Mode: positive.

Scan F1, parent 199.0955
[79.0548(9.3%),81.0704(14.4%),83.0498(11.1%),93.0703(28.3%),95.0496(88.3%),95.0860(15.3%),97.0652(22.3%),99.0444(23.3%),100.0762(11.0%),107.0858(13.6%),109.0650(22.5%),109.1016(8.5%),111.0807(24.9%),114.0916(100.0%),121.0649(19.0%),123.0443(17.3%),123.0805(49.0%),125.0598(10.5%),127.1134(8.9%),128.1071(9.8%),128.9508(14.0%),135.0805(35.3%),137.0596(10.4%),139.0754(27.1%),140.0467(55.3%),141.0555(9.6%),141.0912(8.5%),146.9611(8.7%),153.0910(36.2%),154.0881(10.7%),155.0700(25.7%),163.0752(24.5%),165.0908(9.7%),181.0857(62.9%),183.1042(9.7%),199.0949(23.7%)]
C10H15O4+; most likely C10H14O4 as [M+H]+. No structure assigned. A better scan would help confirm this. Retention time: 1.2 min.
Annotated peaks: 199.0949 C10H15O4+ precursor; 181.0857 C10H13O3+ loss of H2O; 163.0752 C10H11O2+ loss of 2 H2O; 155.0700 C8H11O3+ loss of C2H4O; 153.0910 C9H13O2+ loss of CH2O2; 141.0912 C8H13O2+ loss of C2H2O2; 141.0555 C7H9O3+ loss of C3H6O; 140.0467 C7H8O3+•; 139.0754 C8H11O2+ loss of C2H4O2; 137.0596 C8H9O2+ loss of C2H6O2; 125.0598 C7H9O2+ loss of C3H6O2; 123.0443 C7H7O2+ loss of C3H8O2; 121.0649 C8H9O+ loss of C2H6O3; 111.0807 C7H11O+ loss of C3H4O3; 109.1016 C8H13+ loss of C2H2O4; 109.0650 C7H9O+ loss of C3H6O3; 107.0858 C8H11+ loss of C2H4O4; 99.0444 C5H7O2+; 97.0652 C6H9O+; 95.0860 C7H11+; 95.0496 C6H7O+; 93.0703 C7H9+; 83.0498 C5H7O+; 81.0704 C6H9+; 79.0548 C6H7+

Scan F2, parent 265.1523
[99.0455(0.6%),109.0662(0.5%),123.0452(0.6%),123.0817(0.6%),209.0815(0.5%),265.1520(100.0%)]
Ion formula C12H22N2NaO3+; adduct and structure open. This ion alone may not settle the call. Retention time: 1.3 min.

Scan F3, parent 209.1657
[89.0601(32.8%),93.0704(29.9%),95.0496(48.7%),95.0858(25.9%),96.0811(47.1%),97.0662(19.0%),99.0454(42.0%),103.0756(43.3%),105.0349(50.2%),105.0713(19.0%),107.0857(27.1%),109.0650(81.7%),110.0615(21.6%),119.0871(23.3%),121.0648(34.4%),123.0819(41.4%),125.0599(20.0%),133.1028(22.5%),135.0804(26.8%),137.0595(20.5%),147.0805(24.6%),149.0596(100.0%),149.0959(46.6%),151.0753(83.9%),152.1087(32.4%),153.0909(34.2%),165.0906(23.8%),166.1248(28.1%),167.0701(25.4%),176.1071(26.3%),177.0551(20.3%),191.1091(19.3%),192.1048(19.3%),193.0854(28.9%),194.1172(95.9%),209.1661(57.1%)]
Tentative composition C12H21N2O+. This ion alone may not settle the call. Much of the strong signal is not assigned to this ion. Retention time: 1.3 min.

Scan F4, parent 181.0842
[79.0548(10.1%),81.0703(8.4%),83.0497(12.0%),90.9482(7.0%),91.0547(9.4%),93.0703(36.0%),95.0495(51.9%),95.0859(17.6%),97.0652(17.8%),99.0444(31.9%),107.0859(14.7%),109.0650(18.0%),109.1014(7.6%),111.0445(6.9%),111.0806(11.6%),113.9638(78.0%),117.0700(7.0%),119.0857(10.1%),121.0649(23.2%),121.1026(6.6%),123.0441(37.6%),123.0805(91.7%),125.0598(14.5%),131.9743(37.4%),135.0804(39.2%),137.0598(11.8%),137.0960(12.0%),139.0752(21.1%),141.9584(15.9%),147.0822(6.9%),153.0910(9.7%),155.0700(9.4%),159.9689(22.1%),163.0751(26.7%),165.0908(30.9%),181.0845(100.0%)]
Tentative composition C8H14NaO3+. This spectrum alone may not be enough to confirm it. Retention time: 1.3 min.
Annotated peaks: 181.0845 C8H14NaO3+ precursor; 139.0752 C8H11O2+ loss of H3NaO; 125.0598 C7H9O2+ loss of CH5NaO; 121.0649 C8H9O+ loss of H5NaO2; 111.0806 C7H11O+ loss of CH3NaO2; 111.0445 C6H7O2+ loss of C2H7NaO; 109.0650 C7H9O+ loss of CH5NaO2; 107.0859 C8H11+ loss of H3NaO3; 99.0444 C5H7O2+ loss of C3H7NaO; 97.0652 C6H9O+ loss of C2H5NaO2; 95.0859 C7H11+ loss of CH3NaO3; 95.0495 C6H7O+ loss of C2H7NaO2; 93.0703 C7H9+ loss of CH5NaO3; 91.0547 C7H7+ loss of CH7NaO3; 83.0497 C5H7O+ loss of C3H7NaO2; 81.0703 C6H9+; 79.0548 C6H7+

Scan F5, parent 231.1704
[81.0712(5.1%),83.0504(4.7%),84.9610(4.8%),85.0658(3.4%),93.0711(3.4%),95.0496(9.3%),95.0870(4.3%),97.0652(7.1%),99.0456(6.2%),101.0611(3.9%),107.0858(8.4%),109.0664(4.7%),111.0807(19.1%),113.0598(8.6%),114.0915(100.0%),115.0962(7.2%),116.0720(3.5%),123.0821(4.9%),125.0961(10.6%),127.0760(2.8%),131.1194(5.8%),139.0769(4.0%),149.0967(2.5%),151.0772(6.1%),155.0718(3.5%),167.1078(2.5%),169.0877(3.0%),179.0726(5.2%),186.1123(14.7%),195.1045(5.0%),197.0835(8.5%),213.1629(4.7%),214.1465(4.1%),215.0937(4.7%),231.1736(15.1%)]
Tentative composition C11H23N2O3+. Retention time: 1.3 min.
Annotated peaks: 186.1123 C9H16NO3+ loss of C2H7N; 114.0915 C6H12NO+; 113.0598 C6H9O2+; 111.0807 C7H11O+; 107.0858 C8H11+; 97.0652 C6H9O+; 95.0496 C6H7O+

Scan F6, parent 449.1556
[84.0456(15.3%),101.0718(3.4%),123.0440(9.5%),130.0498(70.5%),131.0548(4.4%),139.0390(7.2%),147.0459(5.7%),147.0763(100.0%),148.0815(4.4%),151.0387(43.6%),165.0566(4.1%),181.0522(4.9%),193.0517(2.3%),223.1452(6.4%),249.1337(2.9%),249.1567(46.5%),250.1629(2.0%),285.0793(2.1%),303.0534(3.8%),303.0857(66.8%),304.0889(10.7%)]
C21H25N2O9+; most likely C21H24N2O9 as [M+H]+. No structure assigned. Retention time: 1.3 min.
Chance of each structure for C21H24N2O9 [M+H]+: NC(=O)CCC(NCc1c(O)cc(O)c2c1OC(c1ccc(O)c(O)c1)C(O)C2)C(=O)O (in silico), p=15%; other, p=85%
Annotated peaks: 303.0857 C16H15O6+; 223.1452 C12H19N2O2+; 151.0387 C8H7O3+; 147.0763 C5H11N2O3+; 139.0390 C7H7O3+; 130.0498 C5H8NO3+; 123.0440 C7H7O2+

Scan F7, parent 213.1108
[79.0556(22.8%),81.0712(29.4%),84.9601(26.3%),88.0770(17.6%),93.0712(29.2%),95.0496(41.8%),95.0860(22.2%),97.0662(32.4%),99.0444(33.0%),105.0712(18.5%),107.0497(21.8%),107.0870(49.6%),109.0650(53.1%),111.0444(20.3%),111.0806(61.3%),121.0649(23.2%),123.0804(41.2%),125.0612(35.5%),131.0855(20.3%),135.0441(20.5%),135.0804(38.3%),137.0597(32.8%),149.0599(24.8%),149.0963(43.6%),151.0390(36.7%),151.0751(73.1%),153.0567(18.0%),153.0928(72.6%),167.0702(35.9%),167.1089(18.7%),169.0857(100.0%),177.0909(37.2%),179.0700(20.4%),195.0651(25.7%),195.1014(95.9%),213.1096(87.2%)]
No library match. No confident formula. Losses from the precursor: H2O to 195.1014, 2 H2O to 177.0909, C2H6O to 167.0702. Fragments with one fitting formula: 149.0963 C10H13O+, 121.0649 C8H9O+, 111.0806 C7H11O+, 111.0444 C6H7O2+, 109.0650 C7H9O+, 107.0497 C7H7O+, 99.0444 C5H7O2+, 95.0860 C7H11+, 95.0496 C6H7O+. Retention time: 1.3 min.

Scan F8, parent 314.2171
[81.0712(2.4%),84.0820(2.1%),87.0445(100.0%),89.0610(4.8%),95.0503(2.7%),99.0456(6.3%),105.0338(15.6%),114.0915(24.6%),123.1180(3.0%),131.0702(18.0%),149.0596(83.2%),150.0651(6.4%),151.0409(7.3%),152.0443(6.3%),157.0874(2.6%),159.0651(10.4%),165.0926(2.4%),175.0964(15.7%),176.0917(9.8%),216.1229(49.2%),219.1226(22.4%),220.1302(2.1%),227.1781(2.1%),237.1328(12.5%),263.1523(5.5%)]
Tentative composition C13H32NO7+. This ion alone may not settle the call. Retention time: 1.3 min.
Annotated peaks: 237.1328 C10H21O6+ loss of C3H11NO; 219.1226 C10H19O5+ loss of C3H13NO2; 216.1229 C10H18NO4+ loss of C3H14O3; 159.0651 C7H11O4+; 149.0596 C9H9O2+; 131.0702 C6H11O3+; 114.0915 C6H12NO+; 105.0338 C7H5O+; 87.0445 C4H7O2+

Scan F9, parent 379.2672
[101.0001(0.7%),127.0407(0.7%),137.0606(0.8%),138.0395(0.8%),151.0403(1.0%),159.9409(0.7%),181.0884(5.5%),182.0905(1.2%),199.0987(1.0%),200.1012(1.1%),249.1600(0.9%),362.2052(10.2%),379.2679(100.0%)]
Ion formula C18H36N4NaO3+; adduct and structure open. This ion alone may not settle the call. Retention time: 1.3 min.

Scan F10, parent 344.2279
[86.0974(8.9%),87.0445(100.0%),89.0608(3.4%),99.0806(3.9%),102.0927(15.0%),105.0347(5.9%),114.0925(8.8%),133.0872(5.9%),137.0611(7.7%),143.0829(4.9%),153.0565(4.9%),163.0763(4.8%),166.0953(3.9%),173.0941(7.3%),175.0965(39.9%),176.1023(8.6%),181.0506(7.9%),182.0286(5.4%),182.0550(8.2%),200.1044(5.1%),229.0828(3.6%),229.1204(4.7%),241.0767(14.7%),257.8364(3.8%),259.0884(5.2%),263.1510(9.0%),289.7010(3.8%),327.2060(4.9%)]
Likely heptaethylene glycol, OCCOCCOCCOCCOCCOCCOCCO (C14H30O8, [M+NH4]+). A better scan would help confirm this. Retention time: 1.3 min.
Chance of each structure for C14H30O8 [M+NH4]+: heptaethylene glycol, OCCOCCOCCOCCOCCOCCOCCO, p=72%; other, p=28%
Annotated peaks: 175.0965 C8H15O4+; 163.0763 C10H11O2+; 87.0445 C4H7O2+

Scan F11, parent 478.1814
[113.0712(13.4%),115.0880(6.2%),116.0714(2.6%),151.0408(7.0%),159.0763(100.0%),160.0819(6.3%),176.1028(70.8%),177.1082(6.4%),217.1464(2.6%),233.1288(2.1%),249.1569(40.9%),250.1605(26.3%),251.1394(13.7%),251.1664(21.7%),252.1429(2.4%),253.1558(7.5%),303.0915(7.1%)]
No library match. No confident formula. Fragments with one fitting formula: 159.0763 C6H11N2O3+, 113.0712 C5H9N2O+. Retention time: 1.3 min.

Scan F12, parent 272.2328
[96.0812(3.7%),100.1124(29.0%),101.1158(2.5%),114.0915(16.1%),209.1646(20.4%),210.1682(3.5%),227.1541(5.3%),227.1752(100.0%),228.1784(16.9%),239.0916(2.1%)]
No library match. Formula candidates: C14H30N3O2+ 0.55. The first would be C14H29N3O2 as [M+H]+. Under C14H30N3O2+: peaks explained: 227.1752 C12H23N2O2+, 209.1646 C12H21N2O+, 114.0915 C6H12NO+, 100.1124 C6H14N+. Losses from the precursor: C2H7N to 227.1752. Retention time: 1.3 min.

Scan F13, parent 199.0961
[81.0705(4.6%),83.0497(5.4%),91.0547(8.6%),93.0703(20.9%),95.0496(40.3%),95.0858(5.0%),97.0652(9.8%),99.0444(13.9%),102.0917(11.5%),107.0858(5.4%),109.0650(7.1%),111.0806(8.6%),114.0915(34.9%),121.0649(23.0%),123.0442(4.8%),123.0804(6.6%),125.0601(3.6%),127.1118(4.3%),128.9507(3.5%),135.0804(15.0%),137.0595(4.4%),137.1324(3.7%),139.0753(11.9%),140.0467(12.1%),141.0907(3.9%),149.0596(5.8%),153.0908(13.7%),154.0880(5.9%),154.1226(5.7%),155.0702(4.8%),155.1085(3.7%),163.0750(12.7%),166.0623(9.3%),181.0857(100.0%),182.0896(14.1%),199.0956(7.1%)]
C10H15O4+; most likely C10H14O4 as [M+H]+. No structure assigned. Retention time: 1.3 min.
Annotated peaks: 199.0956 C10H15O4+ precursor; 181.0857 C10H13O3+ loss of H2O; 163.0750 C10H11O2+ loss of 2 H2O; 155.0702 C8H11O3+ loss of C2H4O; 153.0908 C9H13O2+ loss of CH2O2; 149.0596 C9H9O2+ loss of CH6O2; 140.0467 C7H8O3+•; 139.0753 C8H11O2+ loss of C2H4O2; 137.0595 C8H9O2+ loss of C2H6O2; 127.1118 C8H15O+ loss of C2O3; 123.0442 C7H7O2+ loss of C3H8O2; 121.0649 C8H9O+ loss of C2H6O3; 111.0806 C7H11O+ loss of C3H4O3; 109.0650 C7H9O+ loss of C3H6O3; 107.0858 C8H11+ loss of C2H4O4; 99.0444 C5H7O2+; 97.0652 C6H9O+; 95.0858 C7H11+; 95.0496 C6H7O+; 93.0703 C7H9+; 91.0547 C7H7+; 83.0497 C5H7O+; 81.0705 C6H9+

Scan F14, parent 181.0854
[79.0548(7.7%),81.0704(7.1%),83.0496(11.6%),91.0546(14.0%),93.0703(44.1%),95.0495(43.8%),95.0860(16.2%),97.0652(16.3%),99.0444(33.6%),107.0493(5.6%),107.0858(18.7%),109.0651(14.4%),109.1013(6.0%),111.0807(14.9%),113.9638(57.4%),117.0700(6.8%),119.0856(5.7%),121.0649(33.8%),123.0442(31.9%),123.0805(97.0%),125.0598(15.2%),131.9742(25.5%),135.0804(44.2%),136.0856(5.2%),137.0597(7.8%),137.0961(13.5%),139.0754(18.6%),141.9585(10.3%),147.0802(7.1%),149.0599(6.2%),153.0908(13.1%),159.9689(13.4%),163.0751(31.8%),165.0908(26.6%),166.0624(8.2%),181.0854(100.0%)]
Tentative composition C10H13O3+. Retention time: 1.4 min.
Annotated peaks: 181.0854 C10H13O3+ precursor; 163.0751 C10H11O2+ loss of H2O; 153.0908 C9H13O2+ loss of CO; 149.0599 C9H9O2+ loss of CH4O; 139.0754 C8H11O2+ loss of C2H2O; 137.0961 C9H13O+ loss of CO2; 137.0597 C8H9O2+ loss of C2H4O; 125.0598 C7H9O2+ loss of C3H4O; 123.0442 C7H7O2+ loss of C3H6O; 121.0649 C8H9O+ loss of C2H4O2; 119.0856 C9H11+ loss of CH2O3; 117.0700 C9H9+ loss of CH2O2 + H2O; 111.0807 C7H11O+ loss of C3H2O2; 109.1013 C8H13+ loss of C2O3; 109.0651 C7H9O+ loss of C3H4O2; 107.0858 C8H11+ loss of C2H2O3; 107.0493 C7H7O+ loss of C3H6O2; 99.0444 C5H7O2+ loss of C5H6O; 97.0652 C6H9O+ loss of C4H4O2; 95.0860 C7H11+ loss of C3H2O3; 95.0495 C6H7O+ loss of C4H6O2; 93.0703 C7H9+ loss of C3H4O3; 91.0546 C7H7+ loss of C3H6O3; 83.0496 C5H7O+ loss of C5H6O2; 81.0704 C6H9+; 79.0548 C6H7+

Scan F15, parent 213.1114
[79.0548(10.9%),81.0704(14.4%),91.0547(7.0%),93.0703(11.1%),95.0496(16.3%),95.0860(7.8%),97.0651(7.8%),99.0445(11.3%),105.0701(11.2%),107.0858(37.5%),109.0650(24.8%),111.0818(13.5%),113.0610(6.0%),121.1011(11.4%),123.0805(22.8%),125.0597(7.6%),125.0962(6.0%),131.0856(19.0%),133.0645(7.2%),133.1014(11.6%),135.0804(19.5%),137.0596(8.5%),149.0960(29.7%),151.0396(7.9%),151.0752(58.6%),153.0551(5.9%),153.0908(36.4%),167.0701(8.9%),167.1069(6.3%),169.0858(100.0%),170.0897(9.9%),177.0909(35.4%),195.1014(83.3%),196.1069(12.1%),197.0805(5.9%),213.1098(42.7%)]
Ion formula C11H17O4+; adduct and structure open. A better scan would help confirm this. Retention time: 1.4 min.
Annotated peaks: 213.1098 C11H17O4+ precursor; 197.0805 C10H13O4+ loss of CH4; 195.1014 C11H15O3+ loss of H2O; 177.0909 C11H13O2+ loss of 2 H2O; 169.0858 C9H13O3+ loss of C2H4O; 167.1069 C10H15O2+ loss of CH2O2; 167.0701 C9H11O3+ loss of C2H6O; 153.0908 C9H13O2+ loss of C2H4O2; 153.0551 C8H9O3+ loss of C3H8O; 151.0752 C9H11O2+ loss of C2H6O2; 151.0396 C8H7O3+ loss of C3H10O; 149.0960 C10H13O+ loss of CH2O2 + H2O; 137.0596 C8H9O2+ loss of C3H8O2; 133.1014 C10H13+ loss of CH4O4; 133.0645 C9H9O+ loss of C2H8O3; 131.0856 C10H11+ loss of CH6O4; 125.0597 C7H9O2+ loss of C4H8O2; 109.0650 C7H9O+; 107.0858 C8H11+; 105.0701 C8H9+; 99.0445 C5H7O2+; 97.0651 C6H9O+; 95.0860 C7H11+; 95.0496 C6H7O+; 93.0703 C7H9+; 91.0547 C7H7+; 81.0704 C6H9+; 79.0548 C6H7+

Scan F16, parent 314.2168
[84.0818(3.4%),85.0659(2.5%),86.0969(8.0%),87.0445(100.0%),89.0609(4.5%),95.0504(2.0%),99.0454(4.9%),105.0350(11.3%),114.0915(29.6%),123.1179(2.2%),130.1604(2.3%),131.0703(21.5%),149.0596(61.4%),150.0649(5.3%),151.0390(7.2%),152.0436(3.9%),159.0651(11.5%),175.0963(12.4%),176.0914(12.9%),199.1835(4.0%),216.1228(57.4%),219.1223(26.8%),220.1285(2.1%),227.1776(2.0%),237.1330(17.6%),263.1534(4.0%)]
Tentative composition C13H32NO7+. This ion alone may not settle the call. Retention time: 1.4 min.
Annotated peaks: 237.1330 C10H21O6+ loss of C3H11NO; 219.1223 C10H19O5+ loss of C3H13NO2; 216.1228 C10H18NO4+ loss of C3H14O3; 159.0651 C7H11O4+; 149.0596 C9H9O2+; 131.0703 C6H11O3+; 114.0915 C6H12NO+; 87.0445 C4H7O2+; 86.0969 C5H12N+

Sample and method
Listed for the study as a whole: Homo sapiens, environmental samples
MS platform: Orbitrap (Q-Exactive)
Study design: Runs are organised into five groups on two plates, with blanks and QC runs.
Preparation in this study: Swab samples analysed by untargeted LC-MS/MS on a Q-Exactive Orbitrap.
Run details: material: swab
